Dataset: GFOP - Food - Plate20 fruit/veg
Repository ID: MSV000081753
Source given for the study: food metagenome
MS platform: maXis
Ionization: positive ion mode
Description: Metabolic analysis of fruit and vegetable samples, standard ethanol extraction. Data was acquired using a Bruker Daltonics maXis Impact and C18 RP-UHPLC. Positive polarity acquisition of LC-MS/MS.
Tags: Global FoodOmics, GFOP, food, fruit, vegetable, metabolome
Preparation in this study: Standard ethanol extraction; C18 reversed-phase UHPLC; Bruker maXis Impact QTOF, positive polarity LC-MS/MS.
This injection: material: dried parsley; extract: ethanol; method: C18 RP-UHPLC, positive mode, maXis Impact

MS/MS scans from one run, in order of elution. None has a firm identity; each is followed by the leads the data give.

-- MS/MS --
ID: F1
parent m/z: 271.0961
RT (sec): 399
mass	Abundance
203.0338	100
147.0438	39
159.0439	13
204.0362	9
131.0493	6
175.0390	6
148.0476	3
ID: Precursor loses C5H8 to 203.0338. Tentatively Imperatorin, CC(C)=CCOc1c2occc2cc2ccc(=O)oc12 (C16H14O4, [M+H]+). Class: Coumarins and derivatives. Estimated probability 0.61.
Structure candidates for C16H14O4 [M+H]+, most likely first: Imperatorin, CC(C)=CCOc1c2occc2cc2ccc(=O)oc12 (0.61) | isoimperatorin, CC(C)=CCOc1c2ccoc2cc2oc(=O)ccc12 (0.09) | 9-(2-methylbut-3-en-2-yloxy)furo[3,2-g]chromen-7-one, C=CC(C)(C)Oc1c2occc2cc2ccc(=O)oc12 (0.09) | none of these (0.21)

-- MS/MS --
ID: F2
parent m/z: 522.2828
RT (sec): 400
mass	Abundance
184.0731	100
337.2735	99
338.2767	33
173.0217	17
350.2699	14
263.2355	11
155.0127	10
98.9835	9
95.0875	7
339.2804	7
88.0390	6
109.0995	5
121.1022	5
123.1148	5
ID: Probably LPS 18:2, C24H44NO9P, as [M+H]+. Estimated probability 0.70.

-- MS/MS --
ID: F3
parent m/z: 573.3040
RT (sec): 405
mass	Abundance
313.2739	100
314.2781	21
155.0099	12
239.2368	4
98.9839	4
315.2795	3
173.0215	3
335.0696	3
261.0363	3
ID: Probably LPI 16:0, C25H49O12P, as [M+H]+. Estimated probability 0.90.

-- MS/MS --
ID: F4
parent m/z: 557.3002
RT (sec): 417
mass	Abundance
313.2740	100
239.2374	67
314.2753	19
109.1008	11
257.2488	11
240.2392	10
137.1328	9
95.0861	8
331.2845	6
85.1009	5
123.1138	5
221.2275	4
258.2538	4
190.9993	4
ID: A weak lead: SQMG 16:0, C25H48O11S, [M+H]+. Estimated probability 0.66.

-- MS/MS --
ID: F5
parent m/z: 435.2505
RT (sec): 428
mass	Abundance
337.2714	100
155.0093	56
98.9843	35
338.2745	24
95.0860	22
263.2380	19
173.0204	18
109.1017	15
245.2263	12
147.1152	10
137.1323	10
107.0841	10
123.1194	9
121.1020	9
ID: Precursor loses H3PO4 to 337.2714. A weak lead: LPA 18:2, C21H39O7P, [M+H]+. Estimated probability 0.58.

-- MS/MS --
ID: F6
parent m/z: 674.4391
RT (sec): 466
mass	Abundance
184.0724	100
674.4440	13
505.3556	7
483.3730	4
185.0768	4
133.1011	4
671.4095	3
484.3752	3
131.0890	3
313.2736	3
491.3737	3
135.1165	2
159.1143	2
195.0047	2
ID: Probably PS O-29:3, C35H64NO9P, as [M+H]+. A better scan would help confirm this. Estimated probability 0.79.

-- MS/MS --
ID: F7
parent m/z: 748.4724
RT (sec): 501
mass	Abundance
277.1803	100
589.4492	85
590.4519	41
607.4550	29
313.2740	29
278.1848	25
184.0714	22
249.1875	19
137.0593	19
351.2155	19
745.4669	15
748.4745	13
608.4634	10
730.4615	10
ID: Precursor loses C2H8NO4P to 607.4550. Best ion formula, uncertain: C38H71NO11P+. Estimated probability 0.59.

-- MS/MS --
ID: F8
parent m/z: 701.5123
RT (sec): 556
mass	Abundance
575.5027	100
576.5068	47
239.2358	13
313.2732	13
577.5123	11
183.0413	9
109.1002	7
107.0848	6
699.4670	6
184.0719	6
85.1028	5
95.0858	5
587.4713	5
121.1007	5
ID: Tentatively 1-palmitoyl-2-linoleoyl-glycero-3-phosphoethanol, CCCCCC=CCC=CCCCCCCCC(=O)OC(COC(=O)CCCCCCCCCCCCCCC)COP(=O)(O)OCC or a related isomer (C39H73O8P, [M+H]+). Class: Glycerophospholipids. Estimated probability 0.54.
Structure candidates for C39H73O8P [M+H]+, most likely first: 1-palmitoyl-2-linoleoyl-glycero-3-phosphoethanol, CCCCCC=CCC=CCCCCCCCC(=O)OC(COC(=O)CCCCCCCCCCCCCCC)COP(=O)(O)OCC (0.54) | CCCCCC=CCC=CCCCCCCCC(=O)OCC(COP(=O)(O)OCC)OC(=O)CCCCCCCCCCCCCCC (0.13) | CCCCCC=CCC=CCCCCCCCC(=O)OC(COC(=O)C(C)CCCCCCCCCCCCC)COP(=O)(O)OCC (0.03) | none of these (0.30)

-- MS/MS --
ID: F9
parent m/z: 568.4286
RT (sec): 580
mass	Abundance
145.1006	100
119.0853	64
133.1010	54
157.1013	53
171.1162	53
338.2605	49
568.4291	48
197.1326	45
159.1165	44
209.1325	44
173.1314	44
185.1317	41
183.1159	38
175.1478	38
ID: Fragments with one fitting formula: 173.1314 C13H17+, 171.1162 C13H15+, 159.1165 C12H15+, 157.1013 C12H13+, 145.1006 C11H13+, 133.1010 C10H13+, 119.0853 C9H11+.

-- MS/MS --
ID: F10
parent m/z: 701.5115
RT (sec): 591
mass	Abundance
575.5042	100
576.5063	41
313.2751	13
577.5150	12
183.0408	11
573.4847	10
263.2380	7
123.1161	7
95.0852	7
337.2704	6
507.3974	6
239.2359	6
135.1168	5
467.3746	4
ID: Tentatively 1-palmitoyl-2-linoleoyl-glycero-3-phosphoethanol, CCCCCC=CCC=CCCCCCCCC(=O)OC(COC(=O)CCCCCCCCCCCCCCC)COP(=O)(O)OCC or a related isomer (C39H73O8P, [M+H]+). Class: Glycerophospholipids. Estimated probability 0.55.
Structure candidates for C39H73O8P [M+H]+, most likely first: 1-palmitoyl-2-linoleoyl-glycero-3-phosphoethanol, CCCCCC=CCC=CCCCCCCCC(=O)OC(COC(=O)CCCCCCCCCCCCCCC)COP(=O)(O)OCC (0.55) | CCCCCC=CCC=CCCCCCCCC(=O)OCC(COP(=O)(O)OCC)OC(=O)CCCCCCCCCCCCCCC (0.13) | CCCCCC=CCC=CCCCCCCCC(=O)OC(COC(=O)C(C)CCCCCCCCCCCCC)COP(=O)(O)OCC (0.03) | none of these (0.29)

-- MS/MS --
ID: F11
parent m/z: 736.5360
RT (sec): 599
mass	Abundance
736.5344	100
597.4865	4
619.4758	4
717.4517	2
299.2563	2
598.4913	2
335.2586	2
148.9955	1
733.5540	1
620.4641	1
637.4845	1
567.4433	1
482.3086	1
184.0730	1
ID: A weak lead: HexCer 34:2;O3, C40H75NO9, [M+Na]+. Another ion of the same compound would help confirm this. Estimated probability 0.88.

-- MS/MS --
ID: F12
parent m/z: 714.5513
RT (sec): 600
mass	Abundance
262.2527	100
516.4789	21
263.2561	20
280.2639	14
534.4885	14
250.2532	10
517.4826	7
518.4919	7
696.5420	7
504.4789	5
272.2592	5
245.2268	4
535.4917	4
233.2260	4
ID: Precursor loses C6H12O6 to 534.4885. A weak lead: HexCer 34:2;O3, C40H75NO9, [M+H]+. Estimated probability 0.53.

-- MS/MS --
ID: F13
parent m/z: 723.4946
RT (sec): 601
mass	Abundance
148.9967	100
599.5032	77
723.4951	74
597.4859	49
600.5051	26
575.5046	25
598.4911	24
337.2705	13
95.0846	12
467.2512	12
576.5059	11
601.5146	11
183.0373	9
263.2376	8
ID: Best ion formula, uncertain: C39H73NaO8P+. Another ion of the same compound would help confirm this. Estimated probability 0.62.

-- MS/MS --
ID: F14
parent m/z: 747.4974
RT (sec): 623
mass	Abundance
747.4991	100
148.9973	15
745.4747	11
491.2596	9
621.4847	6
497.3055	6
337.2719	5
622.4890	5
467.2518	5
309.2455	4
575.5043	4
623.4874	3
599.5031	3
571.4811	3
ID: Not annotated.

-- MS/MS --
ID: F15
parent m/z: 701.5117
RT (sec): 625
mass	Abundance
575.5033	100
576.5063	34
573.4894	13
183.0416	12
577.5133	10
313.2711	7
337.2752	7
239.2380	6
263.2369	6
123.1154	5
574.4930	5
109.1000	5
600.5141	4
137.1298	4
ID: Tentatively CCCCCC=CCC=CCCCCCCCC(=O)OCC(COP(=O)(O)OCC)OC(=O)CCCCCCCCCCCCCCC or a related isomer (C39H73O8P, [M+H]+). Class: Glycerophospholipids. A better scan would help confirm this. Estimated probability 0.52.
Structure candidates for C39H73O8P [M+H]+, most likely first: 1-palmitoyl-2-linoleoyl-glycero-3-phosphoethanol, CCCCCC=CCC=CCCCCCCCC(=O)OC(COC(=O)CCCCCCCCCCCCCCC)COP(=O)(O)OCC (0.30) | CCCCCC=CCC=CCCCCCCCC(=O)OCC(COP(=O)(O)OCC)OC(=O)CCCCCCCCCCCCCCC (0.12) | none of these (0.58)

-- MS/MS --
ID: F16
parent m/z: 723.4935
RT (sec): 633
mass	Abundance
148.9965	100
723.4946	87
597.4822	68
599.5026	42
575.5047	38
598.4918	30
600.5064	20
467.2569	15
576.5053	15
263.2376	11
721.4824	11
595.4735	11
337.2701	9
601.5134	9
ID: Best ion formula, uncertain: C41H72O8P+. A better scan would help confirm this.

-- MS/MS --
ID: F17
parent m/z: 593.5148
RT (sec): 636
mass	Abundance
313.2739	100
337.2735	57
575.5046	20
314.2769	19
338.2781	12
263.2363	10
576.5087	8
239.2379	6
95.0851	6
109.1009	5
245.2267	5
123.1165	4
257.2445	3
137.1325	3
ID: Precursor loses H2O to 575.5046. Best ion formula, uncertain: C37H69O5+.

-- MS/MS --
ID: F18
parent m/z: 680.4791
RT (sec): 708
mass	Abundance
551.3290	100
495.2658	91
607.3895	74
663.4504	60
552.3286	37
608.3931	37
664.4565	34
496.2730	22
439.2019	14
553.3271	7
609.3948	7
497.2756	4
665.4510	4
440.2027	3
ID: Precursor loses NH3 to 663.4504. [M+NH4]+ of C42H63O4P, probably Tris(2,4-di-tert-butylphenyl)phosphate, CC(C)(C)c1ccc(OP(=O)(Oc2ccc(C(C)(C)C)cc2C(C)(C)C)Oc2ccc(C(C)(C)C)cc2C(C)(C)C)c(C(C)(C)C)c1. Estimated probability 0.80.
Structure candidates for C42H63O4P [M+NH4]+, most likely first: Tris(2,4-di-tert-butylphenyl)phosphate, CC(C)(C)c1ccc(OP(=O)(Oc2ccc(C(C)(C)C)cc2C(C)(C)C)Oc2ccc(C(C)(C)C)cc2C(C)(C)C)c(C(C)(C)C)c1 (0.80) | none of these (0.20)

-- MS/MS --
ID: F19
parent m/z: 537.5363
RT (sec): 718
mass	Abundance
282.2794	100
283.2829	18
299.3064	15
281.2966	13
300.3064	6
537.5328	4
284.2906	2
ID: Tentatively N-[2-(hexadecanoylamino)ethyl]hexadecanamide, CCCCCCCCCCCCCCCC(=O)NCCNC(=O)CCCCCCCCCCCCCCC or a related isomer (C34H68N2O2, [M+H]+). Class: Fatty Acyls. Estimated probability 0.68.
Structure candidates for C34H68N2O2 [M+H]+, most likely first: N-[2-(hexadecanoylamino)ethyl]hexadecanamide, CCCCCCCCCCCCCCCC(=O)NCCNC(=O)CCCCCCCCCCCCCCC (0.68) | none of these (0.32)

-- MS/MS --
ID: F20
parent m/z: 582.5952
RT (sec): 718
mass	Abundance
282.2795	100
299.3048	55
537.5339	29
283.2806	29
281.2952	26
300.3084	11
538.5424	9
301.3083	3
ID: Likely N-[2-(hexadecanoylamino)ethyl]octadecanamide, CCCCCCCCCCCCCCCCCC(=O)NCCNC(=O)CCCCCCCCCCCCCCC or a close isomer (C36H72N2O2, [M+NH4]+). Estimated probability 0.71.
Structure candidates for C36H72N2O2 [M+NH4]+, most likely first: N-[2-(hexadecanoylamino)ethyl]octadecanamide, CCCCCCCCCCCCCCCCCC(=O)NCCNC(=O)CCCCCCCCCCCCCCC (0.71) | none of these (0.29)

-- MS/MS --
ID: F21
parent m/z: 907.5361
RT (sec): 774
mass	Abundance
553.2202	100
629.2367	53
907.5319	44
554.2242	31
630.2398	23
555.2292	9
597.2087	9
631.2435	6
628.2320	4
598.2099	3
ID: Best ion formula, uncertain: C55H72N4NaO6+. Estimated probability 0.51.
Structure candidates for C55H72N4O6 [M+Na]+, most likely first: Pheophytin-b, C=Cc1c(C)c2cc3nc(c4c5[nH]c(cc6nc(cc1[nH]2)C(C=O)=C6CC)c(C)c5C(=O)C4C(=O)OC)C(CCC(=O)OCC=C(C)CCCC(C)CCCC(C)CCCC(C)C)C3C (0.12) | none of these (0.88)

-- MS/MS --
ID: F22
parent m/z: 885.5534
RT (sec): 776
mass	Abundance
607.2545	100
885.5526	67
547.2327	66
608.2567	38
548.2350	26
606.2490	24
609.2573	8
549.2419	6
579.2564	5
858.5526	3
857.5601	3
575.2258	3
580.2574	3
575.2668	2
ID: C55H73N4O6+; most likely C55H72N4O6 as [M+H]+. No structure assigned. A better scan would help confirm this. Estimated probability 0.84.
Structure candidates for C55H72N4O6 [M+H]+, most likely first: C=CC1=C(C)C2=NC1=CC1=NC(=C(CC)C1=CO)C=c1[nH]c3c(c1C)C(=O)C(C(=O)OC)C=3C1=NC(=C2)C(C)C1CCC(=O)OCC=C(C)CCCC(C)CCCC(C)CCCC(C)C (0.30) | C=CC1=C(C)C2=NC1=CC1=NC(=CC3=NC4=C(C5=NC(=C2)C(C)C5CCC(=O)OCC=C(C)CCCC(C)CCCC(C)CCCC(C)C)C(O)(C(=O)OC)C(=O)C4=C3C)C(CC)=C1C (0.06) | C=CC1=C2C=C3N=C(C=c4[nH]c5c(c4C)C(=O)C(C(=O)OC)C=5C4=NC(=CC(=N2)C1=CO)C(C)C4CCC(=O)OCC=C(C)CCCC(C)CCCC(C)CCCC(C)C)C(CC)=C3C (0.03) | none of these (0.61)

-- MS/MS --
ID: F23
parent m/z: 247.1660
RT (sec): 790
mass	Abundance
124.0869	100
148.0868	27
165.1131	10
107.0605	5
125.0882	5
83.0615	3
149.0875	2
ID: Best ion formula, uncertain: C12H19N6+. Estimated probability 0.74.

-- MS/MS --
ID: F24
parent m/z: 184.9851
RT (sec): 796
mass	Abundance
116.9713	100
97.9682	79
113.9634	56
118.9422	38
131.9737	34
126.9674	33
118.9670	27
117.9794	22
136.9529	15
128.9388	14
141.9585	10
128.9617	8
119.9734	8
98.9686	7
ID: Likely inorganic or metal-containing ion. A better scan would help confirm this. Estimated probability 0.78.

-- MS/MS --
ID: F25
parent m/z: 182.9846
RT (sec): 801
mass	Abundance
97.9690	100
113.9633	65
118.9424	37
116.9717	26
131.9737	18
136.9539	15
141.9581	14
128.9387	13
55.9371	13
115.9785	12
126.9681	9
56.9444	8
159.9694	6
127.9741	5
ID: Likely inorganic or metal-containing ion. Estimated probability 0.80.
